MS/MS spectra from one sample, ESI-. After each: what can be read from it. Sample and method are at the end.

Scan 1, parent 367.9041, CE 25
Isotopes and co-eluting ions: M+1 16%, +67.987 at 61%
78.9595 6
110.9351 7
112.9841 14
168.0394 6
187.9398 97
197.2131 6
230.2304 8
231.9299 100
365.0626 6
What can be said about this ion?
Reads as inorganic or metal-containing ion. RT = 965 s

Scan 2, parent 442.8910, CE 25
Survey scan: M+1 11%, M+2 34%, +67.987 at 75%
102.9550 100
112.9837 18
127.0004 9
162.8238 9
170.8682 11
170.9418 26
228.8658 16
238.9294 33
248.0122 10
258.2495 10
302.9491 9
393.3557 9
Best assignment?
Reads as inorganic or metal-containing ion. RT = 965 s

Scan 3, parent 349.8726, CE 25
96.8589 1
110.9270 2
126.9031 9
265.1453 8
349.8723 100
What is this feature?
Reads as inorganic or metal-containing ion. A better scan would help confirm this. RT = 965 s

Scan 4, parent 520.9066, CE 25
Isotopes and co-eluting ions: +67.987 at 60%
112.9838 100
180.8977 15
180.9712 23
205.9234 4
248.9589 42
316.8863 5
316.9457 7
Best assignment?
Reads as inorganic or metal-containing ion. RT = 966 s

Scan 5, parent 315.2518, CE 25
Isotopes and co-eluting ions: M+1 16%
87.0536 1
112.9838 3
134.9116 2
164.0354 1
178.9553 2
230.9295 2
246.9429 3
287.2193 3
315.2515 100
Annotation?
Best ion formula, uncertain: C18H35O4-. A better scan would help confirm this. RT = 966 s

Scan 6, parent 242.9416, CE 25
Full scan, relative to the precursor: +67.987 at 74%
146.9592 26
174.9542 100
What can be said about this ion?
Reads as inorganic or metal-containing ion. A better scan would help confirm this. RT = 966 s

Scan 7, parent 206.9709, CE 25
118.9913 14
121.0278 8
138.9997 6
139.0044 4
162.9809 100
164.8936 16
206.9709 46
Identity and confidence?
Reads as inorganic or metal-containing ion. RT = 966 s

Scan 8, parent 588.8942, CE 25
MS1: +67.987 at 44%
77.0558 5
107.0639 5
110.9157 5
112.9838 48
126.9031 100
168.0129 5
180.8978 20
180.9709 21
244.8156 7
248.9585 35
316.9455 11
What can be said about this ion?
Reads as inorganic or metal-containing ion. RT = 966 s

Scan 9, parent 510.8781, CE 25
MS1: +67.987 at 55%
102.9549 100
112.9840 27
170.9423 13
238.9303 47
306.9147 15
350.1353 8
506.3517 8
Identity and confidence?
Reads as inorganic or metal-containing ion. RT = 967 s

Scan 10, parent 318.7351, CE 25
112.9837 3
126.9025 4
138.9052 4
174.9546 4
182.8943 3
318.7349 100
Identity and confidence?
Reads as inorganic or metal-containing ion. RT = 967 s

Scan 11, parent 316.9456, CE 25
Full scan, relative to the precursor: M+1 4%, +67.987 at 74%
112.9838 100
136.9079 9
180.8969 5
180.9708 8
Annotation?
Reads as inorganic or metal-containing ion. RT = 967 s

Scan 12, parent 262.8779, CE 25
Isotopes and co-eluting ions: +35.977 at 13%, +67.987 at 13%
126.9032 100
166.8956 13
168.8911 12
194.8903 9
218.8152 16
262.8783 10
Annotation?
Reads as inorganic or metal-containing ion. RT = 968 s

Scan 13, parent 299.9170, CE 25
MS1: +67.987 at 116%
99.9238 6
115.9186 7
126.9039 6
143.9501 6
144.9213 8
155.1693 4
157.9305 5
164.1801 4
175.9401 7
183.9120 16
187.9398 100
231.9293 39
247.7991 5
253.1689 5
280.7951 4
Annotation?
Reads as inorganic or metal-containing ion. RT = 968 s

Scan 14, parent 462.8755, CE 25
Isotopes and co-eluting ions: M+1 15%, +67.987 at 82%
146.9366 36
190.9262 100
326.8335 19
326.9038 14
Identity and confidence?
Reads as inorganic or metal-containing ion. RT = 968 s

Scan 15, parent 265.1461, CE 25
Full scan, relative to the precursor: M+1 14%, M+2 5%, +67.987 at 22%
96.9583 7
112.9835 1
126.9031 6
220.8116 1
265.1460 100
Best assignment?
Reads as inorganic or metal-containing ion. RT = 968 s

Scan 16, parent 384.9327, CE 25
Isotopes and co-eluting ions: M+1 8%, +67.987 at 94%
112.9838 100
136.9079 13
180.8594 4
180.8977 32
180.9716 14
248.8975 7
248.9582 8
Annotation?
Reads as inorganic or metal-containing ion. RT = 968 s

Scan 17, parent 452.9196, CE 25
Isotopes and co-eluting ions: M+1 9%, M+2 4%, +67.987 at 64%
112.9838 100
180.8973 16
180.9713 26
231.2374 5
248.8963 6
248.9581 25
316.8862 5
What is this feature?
Reads as inorganic or metal-containing ion. RT = 969 s

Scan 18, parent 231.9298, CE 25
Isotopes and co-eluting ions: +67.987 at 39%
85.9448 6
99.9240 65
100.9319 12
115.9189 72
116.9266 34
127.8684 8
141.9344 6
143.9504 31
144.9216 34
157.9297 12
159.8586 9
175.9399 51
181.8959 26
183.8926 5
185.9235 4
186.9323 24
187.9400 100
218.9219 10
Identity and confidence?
Reads as inorganic or metal-containing ion. RT = 969 s

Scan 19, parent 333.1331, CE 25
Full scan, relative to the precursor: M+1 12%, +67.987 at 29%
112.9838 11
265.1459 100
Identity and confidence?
Best ion formula, uncertain: C13H26NaO6S-. Another ion of the same compound would help confirm this. RT = 969 s.
Fragment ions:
265.1459 C12H25O4S- (CHNaO2 lost)
112.9838 C2H2NaO4-

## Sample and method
Species: Mus musculus
Acquired on: Thermo Q Exactive Plus Orbitrap
Genotype: wild type
Time: 16 weeks
Method: negative mode, reversed phase C18
Treatment: normal diet
Material: liver
Sample: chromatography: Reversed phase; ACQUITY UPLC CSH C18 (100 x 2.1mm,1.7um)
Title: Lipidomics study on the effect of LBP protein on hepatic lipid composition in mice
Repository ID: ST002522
